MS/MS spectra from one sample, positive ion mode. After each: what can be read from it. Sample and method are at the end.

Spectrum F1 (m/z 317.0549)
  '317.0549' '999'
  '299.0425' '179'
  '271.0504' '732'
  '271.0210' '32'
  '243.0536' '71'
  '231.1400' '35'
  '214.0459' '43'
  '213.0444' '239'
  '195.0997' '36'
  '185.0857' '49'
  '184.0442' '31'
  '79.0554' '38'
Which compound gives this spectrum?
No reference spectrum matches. Tentative formulas, best first: C10H13N4O6S+, score 0.42. Mass differences fit CH2O2 to 271.0504. Low-mass fragments fit 79.0554 C6H7+. Retention time: 42.8 min.

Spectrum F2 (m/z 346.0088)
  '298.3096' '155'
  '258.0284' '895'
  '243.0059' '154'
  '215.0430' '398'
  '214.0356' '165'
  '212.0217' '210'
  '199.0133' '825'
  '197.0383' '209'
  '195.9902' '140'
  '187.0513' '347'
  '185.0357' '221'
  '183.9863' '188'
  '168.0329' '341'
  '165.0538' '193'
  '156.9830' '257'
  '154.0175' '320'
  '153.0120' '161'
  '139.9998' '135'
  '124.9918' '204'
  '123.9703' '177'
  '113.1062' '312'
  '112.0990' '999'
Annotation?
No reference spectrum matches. No formula scored well. Low-mass fragments fit 113.1062 C6H13N2+. Retention time: 43.6 min.

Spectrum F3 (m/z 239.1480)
  '140.0543' '81'
  '133.0833' '48'
  '95.0838' '150'
  '94.0739' '58'
  '89.0594' '400' [C4H9O2+]
  '53.0384' '90' [C4H5+]
  '45.0342' '999' [C2H5O+]
Identity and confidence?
Likely pentaethylene glycol, OCCOCCOCCOCCOCCO or a close isomer (C10H22O6, [M+H]+). Likely class: Organooxygen compounds. Estimated probability 0.78. Retention time: 43.7 min.
Chance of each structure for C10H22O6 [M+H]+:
  37% pentaethylene glycol, OCCOCCOCCOCCOCCO
  63% something else

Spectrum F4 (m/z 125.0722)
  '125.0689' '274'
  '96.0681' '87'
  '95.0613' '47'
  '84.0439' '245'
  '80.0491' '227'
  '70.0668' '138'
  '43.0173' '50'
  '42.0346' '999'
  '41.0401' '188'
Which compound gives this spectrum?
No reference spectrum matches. No formula scored well. Low-mass fragments fit 84.0439 C4H6NO+, 80.0491 C5H6N+, 43.0173 C2H3O+, 42.0346 C2H4N+. Often a marker: 84.0439 (glutamate or glutamine fragment); isomers are possible. Retention time: 43.0 min.

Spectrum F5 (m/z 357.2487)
  '357.2502' '999' [precursor]
  '315.8996' '8'
  '311.0316' '24'
  '295.1287' '22'
  '268.9781' '17'
  '258.1714' '13' [C13H24NO4+ loss of C4H9N3]
  '246.1214' '39'
  '242.1534' '69' [C16H20NO+]
  '236.9706' '30'
  '229.1569' '118'
  '224.1434' '13' [C16H18N+]
  '179.1166' '12' [C10H15N2O+]
  '169.1003' '32' [C13H13+]
  '152.0665' '19' [C3H10N3O4+]
  '142.0850' '134'
  '103.0354' '54'
  '101.1059' '33'
  '84.0817' '102' [C5H10N+]
  '72.0796' '36' [C4H10N+]
  '70.0951' '8'
  '70.0647' '169' [C4H8N+]
  '58.0650' '67' [C3H8N+]
What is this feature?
Ion formula probably C17H33N4O4+. Estimated probability 0.56. Retention time: 43.4 min.
Chance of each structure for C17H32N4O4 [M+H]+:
  22% Lys-Pro-Ile, CCC(C)C(NC(=O)C1CCCN1C(=O)C(N)CCCCN)C(=O)O
  4% isoleucylprolyllysine, CCC(C)C(N)C(=O)N1CCCC1C(=O)NC(CCCCN)C(=O)O
  3% Lys-Ile-Pro, CCC(C)C(NC(=O)C(N)CCCCN)C(=O)N1CCCC1C(=O)O
  71% something else

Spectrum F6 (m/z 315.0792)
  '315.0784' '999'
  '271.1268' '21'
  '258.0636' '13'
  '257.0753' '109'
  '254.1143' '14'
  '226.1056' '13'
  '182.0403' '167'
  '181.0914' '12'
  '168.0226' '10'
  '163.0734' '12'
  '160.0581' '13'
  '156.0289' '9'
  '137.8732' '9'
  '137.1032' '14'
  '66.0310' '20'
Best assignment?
[M+Na]+ of C10H16N2O8, probably EDTA, O=C(O)CN(CCN(CC(=O)O)CC(=O)O)CC(=O)O. Retention time: 42.9 min.

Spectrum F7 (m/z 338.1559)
  '303.1161' '749' [C12H19N2O7+ loss of H2O + NH3]
  '296.1505' '210'
  '285.1048' '279'
  '254.1082' '357'
  '253.0394' '146'
  '237.0853' '999' [C11H13N2O4+]
  '203.0778' '148'
  '159.0771' '426' [C6H11N2O3+]
  '126.0541' '159' [C6H8NO2+]
  '116.0694' '223' [C5H10NO2+]
  '114.0546' '220' [C5H8NO2+]
  '113.0698' '281' [C5H9N2O+]
  '97.1016' '191' [C7H13+]
  '96.0438' '277' [C5H6NO+]
  '95.0840' '214'
  '89.0593' '175' [C4H9O2+]
  '83.0840' '200'
  '81.0707' '265' [C6H9+]
  '70.0657' '521' [C4H8N+]
  '69.0699' '185' [C5H9+]
  '60.0445' '157' [C2H6NO+]
  '43.0547' '204' [C3H7+]
What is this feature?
C12H24N3O8+; most likely C12H23N3O8 as [M+H]+. No structure assigned. Estimated probability 0.76. Retention time: 43.5 min.
Chance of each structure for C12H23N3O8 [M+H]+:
  11% NC(=O)NCCCC(NCC(=O)C(O)C(O)C(O)CO)C(=O)O (in silico)
  3% NC(=O)NCCCC(NCC1(O)OC(CO)C(O)C1O)C(=O)O (in silico)
  86% something else

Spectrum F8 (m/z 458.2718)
  '458.2724' '999' [precursor]
  '412.9688' '32'
  '399.2137' '22'
  '384.9426' '29'
  '361.0157' '64'
  '360.2058' '42'
  '359.2012' '109' [C14H27N6O5+ loss of C5H9NO]
  '301.9984' '27'
  '267.1571' '29'
  '245.1397' '30'
  '244.1369' '135'
  '227.1103' '143'
  '215.1377' '101'
  '202.1091' '24' [C10H12N5+]
  '147.0619' '29'
  '136.0803' '20'
  '119.0871' '33'
  '112.0852' '33'
  '100.1141' '29'
  '97.0597' '45'
  '70.0667' '45'
  '45.0452' '148'
Which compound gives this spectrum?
C19H36N7O6+; most likely C19H35N7O6 as [M+H]+. No structure assigned. This scan alone may not settle the call. Estimated probability 0.87. Retention time: 43.3 min.
Chance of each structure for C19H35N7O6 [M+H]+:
  13% CC(C)C(NC(=O)C1CCCN1C(=O)C(CCCNC(=N)N)NC(=O)C(N)CO)C(=O)O (in silico)
  87% something else

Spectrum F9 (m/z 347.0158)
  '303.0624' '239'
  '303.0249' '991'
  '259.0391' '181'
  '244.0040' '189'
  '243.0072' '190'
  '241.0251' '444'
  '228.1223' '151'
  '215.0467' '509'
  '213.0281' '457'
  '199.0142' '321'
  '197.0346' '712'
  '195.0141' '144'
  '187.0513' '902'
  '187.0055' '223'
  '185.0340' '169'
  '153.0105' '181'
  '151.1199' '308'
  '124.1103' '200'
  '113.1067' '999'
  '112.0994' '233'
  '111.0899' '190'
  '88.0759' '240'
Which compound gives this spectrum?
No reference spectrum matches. No formula scored well. Mass differences fit CO2 to 303.0249. Low-mass fragments fit 113.1067 C6H13N2+, 88.0759 C4H10NO+. Retention time: 43.3 min.

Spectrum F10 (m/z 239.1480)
  '122.0718' '53'
  '89.0800' '105'
  '89.0601' '480' [C4H9O2+]
  '85.0639' '66' [C5H9O+]
  '45.0341' '999' [C2H5O+]
  '43.0545' '54' [C3H7+]
Annotation?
[M+H]+ of C10H22O6; best candidate, uncertain: pentaethylene glycol, OCCOCCOCCOCCOCCO. Likely class: Organooxygen compounds. This scan alone may not settle the call. Estimated probability 0.61. Retention time: 43.2 min.
Chance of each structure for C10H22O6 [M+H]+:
  61% pentaethylene glycol, OCCOCCOCCOCCOCCO
  39% something else

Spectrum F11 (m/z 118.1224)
  '118.1232' '98' [precursor]
  '100.1120' '61' [C6H14N+ loss of H2O]
  '74.0969' '62' [C4H12N+ loss of C2H4O]
  '72.0808' '232' [C4H10N+ loss of C2H6O]
  '59.0734' '999'
  '58.0655' '741' [C3H8N+ loss of C3H8O]
  '45.0345' '109' [C2H5O+ loss of C4H11N]
  '44.0504' '227' [C2H6N+ loss of C4H10O]
Best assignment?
[M+H]+ of C6H15NO, probably N,N-Diethylethanolamine, CCN(CC)CCO. Estimated probability 0.80. Retention time: 43.8 min.
Chance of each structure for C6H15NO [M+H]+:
  80% N,N-Diethylethanolamine, CCN(CC)CCO
  20% something else

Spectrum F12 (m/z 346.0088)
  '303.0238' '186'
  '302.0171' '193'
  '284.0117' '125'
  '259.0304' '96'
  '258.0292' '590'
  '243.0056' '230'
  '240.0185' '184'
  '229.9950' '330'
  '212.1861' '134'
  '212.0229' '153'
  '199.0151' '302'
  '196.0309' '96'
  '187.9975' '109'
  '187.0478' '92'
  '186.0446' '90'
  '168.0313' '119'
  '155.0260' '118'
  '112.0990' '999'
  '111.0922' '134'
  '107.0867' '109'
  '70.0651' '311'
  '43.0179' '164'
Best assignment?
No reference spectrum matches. No formula scored well. Low-mass fragments fit 111.0922 C6H11N2+, 107.0867 C8H11+, 70.0651 C4H8N+, 43.0179 C2H3O+. Often a marker: 70.0651 (proline immonium); isomers are possible. Retention time: 43.0 min.

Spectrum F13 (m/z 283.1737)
  '211.0035' '68'
  '154.0855' '63'
  '139.0487' '45'
  '133.0857' '139' [C6H13O3+]
  '111.0453' '116'
  '89.0600' '412' [C4H9O2+]
  '45.0342' '999' [C2H5O+]
What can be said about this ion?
[M+H]+ of C12H26O7; best candidate, uncertain: Hexaethylene glycol, OCCOCCOCCOCCOCCOCCO. Estimated probability 0.68. Retention time: 43.1 min.
Chance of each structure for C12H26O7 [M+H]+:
  68% Hexaethylene glycol, OCCOCCOCCOCCOCCOCCO
  32% something else

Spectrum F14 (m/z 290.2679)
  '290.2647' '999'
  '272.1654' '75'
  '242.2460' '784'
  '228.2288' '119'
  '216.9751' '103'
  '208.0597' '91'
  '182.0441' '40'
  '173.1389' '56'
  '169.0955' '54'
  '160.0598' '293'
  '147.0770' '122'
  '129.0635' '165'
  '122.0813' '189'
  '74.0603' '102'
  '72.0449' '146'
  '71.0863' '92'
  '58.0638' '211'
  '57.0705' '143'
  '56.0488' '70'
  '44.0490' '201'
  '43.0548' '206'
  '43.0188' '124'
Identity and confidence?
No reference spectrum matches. No formula scored well. Low-mass fragments fit 122.0813 C4H12NO3+, 74.0603 C3H8NO+, 72.0449 C3H6NO+, 71.0863 C5H11+, 58.0638 C3H8N+, 57.0705 C4H9+, 56.0488 C3H6N+, 44.0490 C2H6N+, 43.0548 C3H7+, 43.0188 C2H3O+. Retention time: 43.6 min.

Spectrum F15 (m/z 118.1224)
  '118.1195' '51'
  '100.1124' '183' [C6H14N+ loss of H2O]
  '74.0965' '79' [C4H12N+ loss of C2H4O]
  '72.0811' '182' [C4H10N+ loss of C2H6O]
  '59.0734' '999'
  '58.0654' '800' [C3H8N+ loss of C3H8O]
  '45.0344' '126' [C2H5O+ loss of C4H11N]
  '44.0504' '254' [C2H6N+ loss of C4H10O]
Best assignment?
[M+H]+ of C6H15NO, probably N,N-Diethylethanolamine, CCN(CC)CCO. Likely class: Organonitrogen compounds. Estimated probability 0.80. Retention time: 43.2 min.
Chance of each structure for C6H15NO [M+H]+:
  80% N,N-Diethylethanolamine, CCN(CC)CCO
  20% something else

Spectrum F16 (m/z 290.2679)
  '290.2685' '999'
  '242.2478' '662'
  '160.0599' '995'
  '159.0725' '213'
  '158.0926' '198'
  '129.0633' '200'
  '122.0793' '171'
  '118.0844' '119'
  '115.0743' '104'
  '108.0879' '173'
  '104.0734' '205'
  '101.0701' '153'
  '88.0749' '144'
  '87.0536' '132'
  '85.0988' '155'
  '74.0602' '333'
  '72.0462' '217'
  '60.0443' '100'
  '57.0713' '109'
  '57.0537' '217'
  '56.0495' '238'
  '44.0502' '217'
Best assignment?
Ion formula probably C16H36NO3+. Retention time: 42.9 min.

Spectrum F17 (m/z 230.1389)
  '230.1389' '999' [precursor]
  '215.0830' '45'
  '213.1050' '23'
  '190.0914' '19'
  '189.1115' '54'
  '148.0863' '270' [C8H10N3+ loss of C4H6N2]
  '136.0808' '68'
  '124.0870' '361' [C6H10N3+]
  '107.0590' '73'
  '101.0592' '48'
  '97.9685' '83'
  '82.0630' '104'
  '62.0599' '31'
  '42.0348' '128' [C2H4N+]
Best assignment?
The ion is C12H16N5+. Likely class: Diazines. This scan alone may not settle the call. Estimated probability 0.91. Retention time: 43.5 min.

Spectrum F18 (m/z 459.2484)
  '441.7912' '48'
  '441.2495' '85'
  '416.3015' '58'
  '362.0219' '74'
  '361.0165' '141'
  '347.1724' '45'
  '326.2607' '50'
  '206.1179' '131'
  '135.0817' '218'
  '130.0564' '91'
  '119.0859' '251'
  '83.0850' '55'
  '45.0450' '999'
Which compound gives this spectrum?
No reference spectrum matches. No formula scored well. Low-mass fragments fit 119.0859 C9H11+, 83.0850 C6H11+. Retention time: 43.2 min.

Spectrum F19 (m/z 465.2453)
  '465.2459' '999' [precursor]
  '448.2179' '189' [C21H30N5O6+ loss of NH3]
  '413.8003' '40'
  '412.1878' '24'
  '351.2040' '83' [C17H27N4O4+]
  '320.1362' '29' [C14H18N5O4+]
  '319.1424' '227'
  '295.1776' '64'
  '295.1405' '46' [C13H19N4O4+]
  '294.1785' '127'
  '264.9798' '35'
  '244.1485' '45'
  '168.1136' '34' [C8H14N3O+]
  '147.1110' '105'
  '133.0874' '44'
  '130.0854' '48' [C6H12NO2+]
  '129.1021' '165' [C6H13N2O+]
  '123.1123' '32'
  '120.0812' '118' [C8H10N+]
  '85.0363' '42'
  '84.0798' '69' [C5H10N+]
  '45.0448' '108'
What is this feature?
Ion formula probably C21H33N6O6+. This scan alone may not settle the call. Estimated probability 0.59. Retention time: 43.8 min.

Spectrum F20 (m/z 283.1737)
  '238.1939' '69'
  '203.0792' '94'
  '191.9915' '50'
  '177.0836' '44'
  '133.0866' '80' [C6H13O3+]
  '125.0934' '166'
  '121.0988' '74'
  '89.0594' '746' [C4H9O2+]
  '73.0379' '53'
  '58.0647' '108'
  '45.0343' '999' [C2H5O+]
Best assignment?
[M+H]+ of C12H26O7, probably Hexaethylene glycol, OCCOCCOCCOCCOCCOCCO. This scan alone may not settle the call. Estimated probability 0.79. Retention time: 43.7 min.
Chance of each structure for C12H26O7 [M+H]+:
  79% Hexaethylene glycol, OCCOCCOCCOCCOCCOCCO
  21% something else

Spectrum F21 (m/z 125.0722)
  '125.0731' '451'
  '108.0563' '136'
  '97.0752' '418' [C5H9N2+ loss of CO]
  '84.0449' '999' [C4H6NO+ loss of C2H3N]
  '81.0426' '59'
  '71.0502' '61' [C4H7O+ loss of C2H2N2]
  '57.0550' '73'
  '42.0578' '41'
  '42.0345' '779' [C2H4N+ loss of C4H5NO]
What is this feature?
Ion formula probably C6H9N2O+. Estimated probability 0.88. Retention time: 43.6 min.

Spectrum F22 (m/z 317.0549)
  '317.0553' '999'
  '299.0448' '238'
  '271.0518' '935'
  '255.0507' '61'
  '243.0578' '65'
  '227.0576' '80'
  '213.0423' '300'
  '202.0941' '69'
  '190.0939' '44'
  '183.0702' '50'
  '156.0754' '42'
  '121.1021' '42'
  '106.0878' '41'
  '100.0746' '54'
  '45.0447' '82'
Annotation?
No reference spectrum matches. No formula scored well. Mass differences fit H2O to 299.0448, CH2O2 to 271.0518. Retention time: 43.4 min.

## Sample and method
Sample origin: Homo sapiens
MS platform: 6545 Q-TOF LC/MS
Study: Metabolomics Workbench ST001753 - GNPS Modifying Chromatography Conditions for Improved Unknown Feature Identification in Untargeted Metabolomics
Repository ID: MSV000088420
